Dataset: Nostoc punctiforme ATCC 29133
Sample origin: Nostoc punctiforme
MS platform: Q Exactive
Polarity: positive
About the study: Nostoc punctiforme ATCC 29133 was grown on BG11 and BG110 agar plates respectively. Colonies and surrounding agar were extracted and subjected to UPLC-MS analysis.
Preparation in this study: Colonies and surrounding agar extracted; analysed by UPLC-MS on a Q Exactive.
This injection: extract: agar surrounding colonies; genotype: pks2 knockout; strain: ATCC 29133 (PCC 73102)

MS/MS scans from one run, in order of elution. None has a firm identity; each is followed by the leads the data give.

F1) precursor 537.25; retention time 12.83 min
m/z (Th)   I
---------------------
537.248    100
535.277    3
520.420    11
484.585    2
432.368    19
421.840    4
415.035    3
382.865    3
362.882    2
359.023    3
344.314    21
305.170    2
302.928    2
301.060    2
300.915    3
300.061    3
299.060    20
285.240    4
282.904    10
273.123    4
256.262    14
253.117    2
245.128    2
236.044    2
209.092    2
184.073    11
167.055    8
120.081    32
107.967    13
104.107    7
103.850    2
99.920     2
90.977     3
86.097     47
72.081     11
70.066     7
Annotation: Fragments with one fitting formula: 120.081 C8H10N+, 104.107 C5H14NO+, 86.097 C5H12N+, 72.081 C4H10N+, 70.066 C4H8N+.

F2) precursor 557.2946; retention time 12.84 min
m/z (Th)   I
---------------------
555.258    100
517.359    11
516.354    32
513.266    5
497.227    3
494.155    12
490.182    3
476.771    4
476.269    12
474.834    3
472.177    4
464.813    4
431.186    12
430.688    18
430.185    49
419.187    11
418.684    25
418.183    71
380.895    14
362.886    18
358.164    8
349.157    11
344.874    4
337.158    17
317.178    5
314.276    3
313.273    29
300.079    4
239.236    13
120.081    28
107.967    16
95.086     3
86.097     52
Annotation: Fragments with one fitting formula: 120.081 C8H10N+, 86.097 C5H12N+.

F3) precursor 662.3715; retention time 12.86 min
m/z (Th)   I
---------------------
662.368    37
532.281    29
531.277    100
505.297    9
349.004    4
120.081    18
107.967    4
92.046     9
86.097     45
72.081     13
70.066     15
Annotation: Fragments with one fitting formula: 120.081 C8H10N+, 86.097 C5H12N+, 72.081 C4H10N+, 70.066 C4H8N+.

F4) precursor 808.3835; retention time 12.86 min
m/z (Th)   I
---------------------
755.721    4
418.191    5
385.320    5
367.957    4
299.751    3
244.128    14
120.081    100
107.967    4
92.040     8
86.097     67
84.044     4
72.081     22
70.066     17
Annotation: Fragments with one fitting formula: 120.081 C8H10N+, 86.097 C5H12N+, 72.081 C4H10N+, 70.066 C4H8N+.

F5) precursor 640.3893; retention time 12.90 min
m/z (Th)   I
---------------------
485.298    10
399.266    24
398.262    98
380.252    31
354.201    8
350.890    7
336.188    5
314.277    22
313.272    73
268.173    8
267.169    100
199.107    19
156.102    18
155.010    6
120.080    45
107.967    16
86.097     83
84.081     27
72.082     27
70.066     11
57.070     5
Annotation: Fragments with one fitting formula: 120.080 C8H10N+, 86.097 C5H12N+, 84.081 C5H10N+, 72.082 C4H10N+, 70.066 C4H8N+, 57.070 C4H9+.

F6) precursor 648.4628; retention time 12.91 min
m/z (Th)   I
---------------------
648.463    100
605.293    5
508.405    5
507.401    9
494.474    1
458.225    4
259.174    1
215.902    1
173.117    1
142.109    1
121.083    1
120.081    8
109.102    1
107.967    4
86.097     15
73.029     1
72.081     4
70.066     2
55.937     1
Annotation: Fragments with one fitting formula: 142.109 C5H12N5+, 120.081 C8H10N+, 109.102 C8H13+, 86.097 C5H12N+, 73.029 C3H5O2+, 72.081 C4H10N+, 70.066 C4H8N+.

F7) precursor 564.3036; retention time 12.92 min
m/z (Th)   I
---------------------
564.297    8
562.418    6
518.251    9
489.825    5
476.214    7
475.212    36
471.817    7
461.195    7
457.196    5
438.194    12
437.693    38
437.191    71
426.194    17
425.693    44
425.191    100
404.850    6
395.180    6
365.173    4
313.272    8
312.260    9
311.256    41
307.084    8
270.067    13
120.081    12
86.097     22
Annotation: Fragments with one fitting formula: 120.081 C8H10N+, 86.097 C5H12N+.

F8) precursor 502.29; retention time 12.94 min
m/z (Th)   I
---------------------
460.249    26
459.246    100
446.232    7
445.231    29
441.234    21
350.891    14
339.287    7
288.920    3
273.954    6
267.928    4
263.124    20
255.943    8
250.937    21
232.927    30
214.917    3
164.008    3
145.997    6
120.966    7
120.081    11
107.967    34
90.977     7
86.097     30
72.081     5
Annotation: Fragments with one fitting formula: 120.081 C8H10N+, 86.097 C5H12N+, 72.081 C4H10N+.

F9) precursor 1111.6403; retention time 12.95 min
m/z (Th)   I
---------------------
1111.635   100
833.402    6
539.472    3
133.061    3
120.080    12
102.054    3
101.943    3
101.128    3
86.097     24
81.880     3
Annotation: Fragments with one fitting formula: 102.054 C4H8NO2+, 86.097 C5H12N+.

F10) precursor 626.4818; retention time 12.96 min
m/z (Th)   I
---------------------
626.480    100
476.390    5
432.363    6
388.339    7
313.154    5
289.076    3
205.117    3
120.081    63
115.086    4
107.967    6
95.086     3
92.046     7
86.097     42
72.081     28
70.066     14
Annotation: Fragments with one fitting formula: 120.081 C8H10N+, 115.086 C5H11N2O+, 86.097 C5H12N+, 72.081 C4H10N+, 70.066 C4H8N+.

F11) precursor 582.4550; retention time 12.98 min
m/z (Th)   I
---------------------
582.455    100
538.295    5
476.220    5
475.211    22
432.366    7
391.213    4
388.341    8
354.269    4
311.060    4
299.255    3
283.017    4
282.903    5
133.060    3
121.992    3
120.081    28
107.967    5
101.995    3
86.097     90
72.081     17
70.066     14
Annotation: Fragments with one fitting formula: 120.081 C8H10N+, 86.097 C5H12N+, 72.081 C4H10N+, 70.066 C4H8N+.

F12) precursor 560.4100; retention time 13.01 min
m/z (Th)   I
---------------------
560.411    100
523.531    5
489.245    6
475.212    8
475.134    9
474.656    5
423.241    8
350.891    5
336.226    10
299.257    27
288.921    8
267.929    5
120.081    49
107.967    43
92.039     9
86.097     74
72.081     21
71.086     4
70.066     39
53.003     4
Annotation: Fragments with one fitting formula: 120.081 C8H10N+, 86.097 C5H12N+, 72.081 C4H10N+, 71.086 C5H11+, 70.066 C4H8N+.

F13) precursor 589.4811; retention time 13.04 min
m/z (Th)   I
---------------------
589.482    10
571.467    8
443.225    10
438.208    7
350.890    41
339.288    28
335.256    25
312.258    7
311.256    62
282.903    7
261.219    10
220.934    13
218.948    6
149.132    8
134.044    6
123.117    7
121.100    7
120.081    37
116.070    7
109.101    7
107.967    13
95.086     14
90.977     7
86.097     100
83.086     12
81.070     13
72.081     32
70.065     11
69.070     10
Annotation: Fragments with one fitting formula: 123.117 C9H15+, 120.081 C8H10N+, 109.101 C8H13+, 95.086 C7H11+, 86.097 C5H12N+, 83.086 C6H11+, 81.070 C6H9+, 72.081 C4H10N+, 70.065 C4H8N+, 69.070 C5H9+.

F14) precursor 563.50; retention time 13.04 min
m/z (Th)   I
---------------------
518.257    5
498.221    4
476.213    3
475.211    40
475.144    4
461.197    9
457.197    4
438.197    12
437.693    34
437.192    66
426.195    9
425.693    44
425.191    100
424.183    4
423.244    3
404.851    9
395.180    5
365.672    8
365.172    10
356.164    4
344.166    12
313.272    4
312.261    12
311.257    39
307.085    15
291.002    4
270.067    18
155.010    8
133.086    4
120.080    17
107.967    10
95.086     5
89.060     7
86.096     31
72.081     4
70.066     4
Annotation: Fragments with one fitting formula: 120.080 C8H10N+, 89.060 C4H9O2+, 86.096 C5H12N+.

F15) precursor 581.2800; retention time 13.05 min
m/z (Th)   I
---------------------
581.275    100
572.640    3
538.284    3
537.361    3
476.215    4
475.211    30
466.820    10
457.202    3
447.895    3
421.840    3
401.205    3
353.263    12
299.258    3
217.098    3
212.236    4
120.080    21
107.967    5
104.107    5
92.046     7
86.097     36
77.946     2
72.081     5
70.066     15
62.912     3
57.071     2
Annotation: Fragments with one fitting formula: 120.080 C8H10N+, 104.107 C5H14NO+, 86.097 C5H12N+, 72.081 C4H10N+, 70.066 C4H8N+, 57.071 C4H9+.
